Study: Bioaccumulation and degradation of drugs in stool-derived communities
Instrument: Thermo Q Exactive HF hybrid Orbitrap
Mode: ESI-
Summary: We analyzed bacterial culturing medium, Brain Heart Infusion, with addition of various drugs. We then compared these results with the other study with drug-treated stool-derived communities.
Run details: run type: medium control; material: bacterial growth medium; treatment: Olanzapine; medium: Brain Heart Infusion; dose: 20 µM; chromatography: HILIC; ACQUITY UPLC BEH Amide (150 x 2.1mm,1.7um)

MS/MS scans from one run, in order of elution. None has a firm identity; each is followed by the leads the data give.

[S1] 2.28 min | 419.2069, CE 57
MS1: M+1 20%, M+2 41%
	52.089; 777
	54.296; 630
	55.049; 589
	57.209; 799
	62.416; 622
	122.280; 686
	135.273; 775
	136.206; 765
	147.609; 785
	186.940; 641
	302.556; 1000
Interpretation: Ion formula C18H32ClN4O5-; adduct and structure open. This ion alone may not settle the call. Much of the strong signal is not assigned to this ion.

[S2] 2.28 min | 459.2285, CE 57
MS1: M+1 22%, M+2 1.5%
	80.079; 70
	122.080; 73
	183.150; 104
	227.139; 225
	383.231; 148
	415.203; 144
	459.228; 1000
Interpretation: C20H35N4O6S-; most likely C20H36N4O6S as [M-H]-. No structure assigned. A better scan would help confirm this. Confidence 0.85.
Peaks: 459.228 C20H35N4O6S- precursor | 227.139 C11H19N2O3- | 183.150 C10H19N2O-

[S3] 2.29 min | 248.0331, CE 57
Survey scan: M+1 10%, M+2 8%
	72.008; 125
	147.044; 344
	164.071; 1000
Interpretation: Formula candidates: C9H11ClNO5- (score 0.24, explains 94%). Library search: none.

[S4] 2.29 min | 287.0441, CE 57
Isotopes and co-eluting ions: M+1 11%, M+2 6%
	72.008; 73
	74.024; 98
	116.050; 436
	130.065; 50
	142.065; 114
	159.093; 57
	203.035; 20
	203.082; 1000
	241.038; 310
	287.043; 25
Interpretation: Neutral losses: CH2O2 to 241.038. Formula candidates: C11H12ClN2O5- (score 0.33, explains 92%). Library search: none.

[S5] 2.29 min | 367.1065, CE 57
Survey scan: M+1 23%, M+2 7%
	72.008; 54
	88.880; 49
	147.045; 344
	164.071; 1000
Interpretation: Best ion formula, uncertain: C17H19O9-. A better scan would help confirm this. Much of the strong signal is not assigned to this ion.

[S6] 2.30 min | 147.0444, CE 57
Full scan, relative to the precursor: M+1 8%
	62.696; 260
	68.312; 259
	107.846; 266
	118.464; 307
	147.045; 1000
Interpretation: Ion formula C9H7O2-; adduct and structure open. May be an in-source fragment. Much of the strong signal is not assigned to this ion.

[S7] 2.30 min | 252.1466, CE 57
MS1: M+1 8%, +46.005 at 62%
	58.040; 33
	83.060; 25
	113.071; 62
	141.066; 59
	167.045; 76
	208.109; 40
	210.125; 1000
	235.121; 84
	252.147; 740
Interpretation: Tentatively Verpacamide A, NC(N)=NCCCC1NC(=O)C2CCCN2C1=O or a related isomer (C11H19N5O2, [M-H]-). Likely class: Carboxylic acids and derivatives. Confidence 0.62.
Candidates for C11H19N5O2 [M-H]-, with the chance of each: Verpacamide A, NC(N)=NCCCC1NC(=O)C2CCCN2C1=O, p=0.62 | other, p=0.38
Peaks: 252.147 C11H18N5O2- precursor | 210.125 C10H16N3O2- (CH2N2 lost) | 141.066 C6H9N2O2- | 113.071 C5H9N2O-

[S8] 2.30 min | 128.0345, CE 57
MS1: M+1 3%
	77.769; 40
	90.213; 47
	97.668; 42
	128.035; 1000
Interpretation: Best ion formula, uncertain: C5H6NO3-. May be an in-source fragment.

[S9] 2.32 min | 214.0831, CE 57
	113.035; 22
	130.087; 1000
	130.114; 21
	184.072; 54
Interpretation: Best ion formula, uncertain: C8H12N3O4-. Confidence 0.56. The spectrum may be mixed.
Peaks: 184.072 C7H10N3O3- (CH2O lost) | 130.087 C6H12NO2- (C2N2O2 lost)

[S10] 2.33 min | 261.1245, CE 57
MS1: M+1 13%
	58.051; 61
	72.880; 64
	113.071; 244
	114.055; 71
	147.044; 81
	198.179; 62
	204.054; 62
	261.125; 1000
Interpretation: Tentatively Prolylyphenylalanine, O=C(O)C(Cc1ccccc1)NC(=O)C1CCCN1 or a related isomer (C14H18N2O3, [M-H]-). Likely class: Carboxylic acids and derivatives. Confidence 0.58.
Candidates for C14H18N2O3 [M-H]-, with the chance of each: Prolylyphenylalanine, O=C(O)C(Cc1ccccc1)NC(=O)C1CCCN1, p=0.58 | other, p=0.42
Peaks: 261.125 C14H17N2O3- precursor | 147.044 C9H7O2- | 114.055 C5H8NO2- | 113.071 C5H9N2O-

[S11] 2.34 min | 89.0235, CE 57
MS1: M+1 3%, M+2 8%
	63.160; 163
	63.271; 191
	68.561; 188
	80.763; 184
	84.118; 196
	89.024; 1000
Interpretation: Ion formula C3H5O3-; adduct and structure open. A better scan would help confirm this.

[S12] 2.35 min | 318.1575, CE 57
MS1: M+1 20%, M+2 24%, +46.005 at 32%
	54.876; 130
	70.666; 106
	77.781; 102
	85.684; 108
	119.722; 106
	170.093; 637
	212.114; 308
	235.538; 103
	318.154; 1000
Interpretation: Likely N=C(N)NCCCC1NC(=O)C(Cc2ccc(O)cc2)NC1=O or a close isomer (C15H21N5O3, [M-H]-). Likely class: Carboxylic acids and derivatives. Confidence 0.83.
Candidates for C15H21N5O3 [M-H]-, with the chance of each: N=C(N)NCCCC1NC(=O)C(Cc2ccc(O)cc2)NC1=O, p=0.83 | other, p=0.17
Peaks: 318.154 C15H20N5O3- precursor | 212.114 C8H14N5O2- | 170.093 C7H12N3O2-

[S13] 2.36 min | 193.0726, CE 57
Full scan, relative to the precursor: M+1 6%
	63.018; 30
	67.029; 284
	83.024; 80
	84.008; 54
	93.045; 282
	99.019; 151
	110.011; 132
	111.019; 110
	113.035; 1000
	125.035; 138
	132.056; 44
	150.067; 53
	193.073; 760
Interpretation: Tentatively Cyclo(-Gly-His), O=C1CNC(=O)C(Cc2cnc[nH]2)N1 or a related isomer (C8H10N4O2, [M-H]-). Likely class: Carboxylic acids and derivatives. Confidence 0.65.
Candidates for C8H10N4O2 [M-H]-, with the chance of each: Cyclo(-Gly-His), O=C1CNC(=O)C(Cc2cnc[nH]2)N1, p=0.65 | other, p=0.35
Peaks: 193.073 C8H9N4O2- precursor | 150.067 C7H8N3O- (HNCO lost) | 132.056 C7H6N3- (CH3NO2 lost) | 125.035 C5H5N2O2- (C3H4N2 lost) | 113.035 C4H5N2O2- (C4H4N2 lost) | 111.019 C4H3N2O2- (C4H6N2 lost) | 99.019 C3H3N2O2- (C5H6N2 lost) | 93.045 C5H5N2- | 84.008 C3H2NO2- | 83.024 C3H3N2O- | 67.029 C3H3N2-

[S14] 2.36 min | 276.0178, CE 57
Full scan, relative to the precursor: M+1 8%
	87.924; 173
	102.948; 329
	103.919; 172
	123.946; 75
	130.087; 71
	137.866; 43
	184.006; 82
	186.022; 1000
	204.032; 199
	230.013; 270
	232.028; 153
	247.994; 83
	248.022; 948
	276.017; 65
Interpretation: Best ion formula, uncertain: C9H10NO7S-. Confidence 0.67.
Peaks: 276.017 C9H10NO7S- precursor | 248.022 C8H10NO6S- (CO lost) | 232.028 C8H10NO5S- (CO2 lost) | 230.013 C8H8NO5S- (CH2O2 lost) | 204.032 C7H10NO4S- (C2O3 lost) | 186.022 C7H8NO3S- (C2H2O4 lost) | 184.006 C7H6NO3S- (C2H4O4 lost)

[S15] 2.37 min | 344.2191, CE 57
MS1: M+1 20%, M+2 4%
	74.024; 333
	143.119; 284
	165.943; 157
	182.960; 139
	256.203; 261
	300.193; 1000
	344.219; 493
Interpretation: C16H30N3O5-; most likely C16H31N3O5 as [M-H]-. No structure assigned. A better scan would help confirm this. Confidence 0.92.
Candidates for C16H31N3O5 [M-H]-, with the chance of each: Ile-Ile-Thr, CCC(C)C(N)C(=O)NC(C(=O)NC(C(=O)O)C(C)O)C(C)CC, p=0.07 | Ile-Leu-Thr, CCC(C)C(N)C(=O)NC(CC(C)C)C(=O)NC(C(=O)O)C(C)O, p=0.05 | Leu-Leu-Thr, CC(C)CC(N)C(=O)NC(CC(C)C)C(=O)NC(C(=O)O)C(C)O, p=0.05 | Leu-Ile-Thr, CCC(C)C(NC(=O)C(N)CC(C)C)C(=O)NC(C(=O)O)C(C)O, p=0.05 | other, p=0.78
Peaks: 344.219 C16H30N3O5- precursor | 300.193 C14H26N3O4- (C2H4O lost) | 143.119 C7H15N2O- | 74.024 C2H4NO2-

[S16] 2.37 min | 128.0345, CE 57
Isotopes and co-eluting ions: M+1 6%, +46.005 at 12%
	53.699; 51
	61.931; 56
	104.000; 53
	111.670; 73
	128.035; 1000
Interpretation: Best ion formula, uncertain: C5H6NO3-. A better scan would help confirm this.

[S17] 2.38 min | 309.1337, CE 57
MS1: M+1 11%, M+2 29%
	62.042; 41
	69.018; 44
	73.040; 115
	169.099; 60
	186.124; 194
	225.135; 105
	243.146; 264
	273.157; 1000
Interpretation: C11H22ClN4O4-; most likely C11H22N4O4 as [M+Cl]-. No structure assigned. Confidence 0.72.
Candidates for C11H22N4O4 [M+Cl]-, with the chance of each: CC(C)CC(NC(=O)C(N)CO)C(=O)NCC(N)=O, p=0.15 | CCC(C)C(NC(=O)C(N)CO)C(=O)NCC(N)=O (in silico), p=0.06 | other, p=0.79
Peaks: 273.157 C11H21N4O4- (HCl lost) | 243.146 C10H19N4O3- (CH3ClO lost) | 186.124 C8H16N3O2- | 73.040 C2H5N2O-

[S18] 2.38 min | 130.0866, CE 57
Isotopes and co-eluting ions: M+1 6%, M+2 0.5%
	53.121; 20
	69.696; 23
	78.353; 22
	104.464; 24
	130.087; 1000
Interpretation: Best ion formula, uncertain: C6H12NO2-. A better scan would help confirm this.

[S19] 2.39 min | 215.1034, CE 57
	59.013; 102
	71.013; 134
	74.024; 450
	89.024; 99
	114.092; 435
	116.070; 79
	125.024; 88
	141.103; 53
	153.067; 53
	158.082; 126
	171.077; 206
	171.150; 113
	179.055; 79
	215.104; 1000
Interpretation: C9H15N2O4-; most likely C9H16N2O4 as [M-H]-. No structure assigned. Likely class: Carboxylic acids and derivatives. Confidence 0.88. The spectrum may be mixed.
Peaks: 215.104 C9H15N2O4- precursor | 171.077 C7H11N2O3- (C2H4O lost) | 158.082 C7H12NO3- (C2H3NO lost) | 153.067 C7H9N2O2- (C2H6O2 lost) | 141.103 C7H13N2O- (C2H2O3 lost) | 125.024 C6H5O3- (C3H10N2O lost) | 116.070 C5H10NO2- (C4H5NO2 lost) | 114.092 C6H12NO- | 89.024 C3H5O3- | 74.024 C2H4NO2- | 71.013 C3H3O2- | 59.013 C2H3O2-

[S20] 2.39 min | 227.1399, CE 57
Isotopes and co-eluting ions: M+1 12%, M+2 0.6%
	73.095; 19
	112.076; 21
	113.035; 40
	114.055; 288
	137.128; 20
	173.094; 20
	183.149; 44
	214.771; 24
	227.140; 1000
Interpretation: Likely Leucylproline, CC(C)CC(N)C(=O)N1CCCC1C(=O)O or a close isomer (C11H20N2O3, [M-H]-). Likely class: Carboxylic acids and derivatives. Confidence 0.71.
Candidates for C11H20N2O3 [M-H]-, with the chance of each: Leucylproline, CC(C)CC(N)C(=O)N1CCCC1C(=O)O, p=0.71 | H-Ile-Pro-OH, CCC(C)C(N)C(=O)N1CCCC1C(=O)O, p=0.08 | other, p=0.21
Peaks: 227.140 C11H19N2O3- precursor | 183.149 C10H19N2O- (CO2 lost) | 114.055 C5H8NO2- | 113.035 C4H5N2O2- | 112.076 C6H10NO-

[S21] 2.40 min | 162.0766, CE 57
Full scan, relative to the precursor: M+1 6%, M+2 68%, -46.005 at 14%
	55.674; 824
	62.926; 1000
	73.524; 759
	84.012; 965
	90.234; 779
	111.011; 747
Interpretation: Best ion formula, uncertain: C6H12NO4-. This ion alone may not settle the call. Much of the strong signal is not assigned to this ion.

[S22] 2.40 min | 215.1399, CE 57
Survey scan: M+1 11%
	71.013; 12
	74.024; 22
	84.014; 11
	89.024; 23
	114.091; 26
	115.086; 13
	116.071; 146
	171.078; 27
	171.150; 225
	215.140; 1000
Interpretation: Tentatively Valylvaline, CC(C)C(N)C(=O)NC(C(=O)O)C(C)C or a related isomer (C10H20N2O3, [M-H]-). Likely class: Carboxylic acids and derivatives. Confidence 0.54.
Candidates for C10H20N2O3 [M-H]-, with the chance of each: Valylvaline, CC(C)C(N)C(=O)NC(C(=O)O)C(C)C, p=0.54 | 2-(5-aminopentanoylamino)-3-methylbutanoic acid, CC(C)C(NC(=O)CCCCN)C(=O)O, p=0.08 | 3-methyl-2-[[2-(propan-2-ylamino)acetyl]amino]butanoic acid, CC(C)NCC(=O)NC(C(=O)O)C(C)C, p=0.03 | other, p=0.35
Peaks: 215.140 C10H19N2O3- precursor | 171.150 C9H19N2O- (CO2 lost) | 171.078 C7H11N2O3- (C3H8 lost) | 116.071 C5H10NO2- (C5H9NO lost) | 115.086 C5H11N2O- | 114.091 C6H12NO- | 89.024 C3H5O3- | 74.024 C2H4NO2- | 71.013 C3H3O2-

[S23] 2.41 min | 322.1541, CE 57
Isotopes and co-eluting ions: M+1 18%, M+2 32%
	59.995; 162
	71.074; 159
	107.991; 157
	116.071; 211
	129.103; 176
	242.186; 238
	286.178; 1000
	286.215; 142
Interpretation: C13H25ClN3O4-; most likely C13H25N3O4 as [M+Cl]-. No structure assigned.

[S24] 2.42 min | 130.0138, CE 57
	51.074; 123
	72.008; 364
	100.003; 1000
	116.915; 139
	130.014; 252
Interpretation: C4H4NO4-; most likely C4H5NO4 as [M-H]-. No structure assigned. Confidence 0.76. The spectrum may be mixed.
Peaks: 130.014 C4H4NO4- precursor | 100.003 C3H2NO3- (CH2O lost) | 72.008 C2H2NO2- (C2H2O2 lost)

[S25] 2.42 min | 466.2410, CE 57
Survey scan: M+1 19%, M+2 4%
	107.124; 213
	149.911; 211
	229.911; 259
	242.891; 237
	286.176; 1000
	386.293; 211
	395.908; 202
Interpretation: Best ion formula, uncertain: C17H41NO11P-. This ion alone may not settle the call. Much of the strong signal is not assigned to this ion.

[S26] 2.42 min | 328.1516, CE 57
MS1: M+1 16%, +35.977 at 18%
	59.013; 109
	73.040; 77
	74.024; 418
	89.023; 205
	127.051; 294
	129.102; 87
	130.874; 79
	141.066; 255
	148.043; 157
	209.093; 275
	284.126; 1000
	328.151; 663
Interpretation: Reads as metal adduct ion. Confidence 0.56.

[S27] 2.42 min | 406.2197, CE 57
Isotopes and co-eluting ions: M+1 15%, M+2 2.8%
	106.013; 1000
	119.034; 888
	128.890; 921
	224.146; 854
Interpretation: Best ion formula, uncertain: C15H37NO9P-. A better scan would help confirm this. Confidence 0.79.
Peaks: 119.034 C4H7O4- | 106.013 C2H4NO4-

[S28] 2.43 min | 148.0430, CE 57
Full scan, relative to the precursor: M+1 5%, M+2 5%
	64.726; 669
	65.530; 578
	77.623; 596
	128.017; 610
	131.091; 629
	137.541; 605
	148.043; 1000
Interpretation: Best ion formula, uncertain: C5H10NO2S-. A better scan would help confirm this. Much of the strong signal is not assigned to this ion.

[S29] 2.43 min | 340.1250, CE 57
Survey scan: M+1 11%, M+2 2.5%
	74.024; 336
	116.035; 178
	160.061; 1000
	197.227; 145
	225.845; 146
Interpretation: Neutral losses: C6H12O6 to 160.061. No formula scored well. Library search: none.
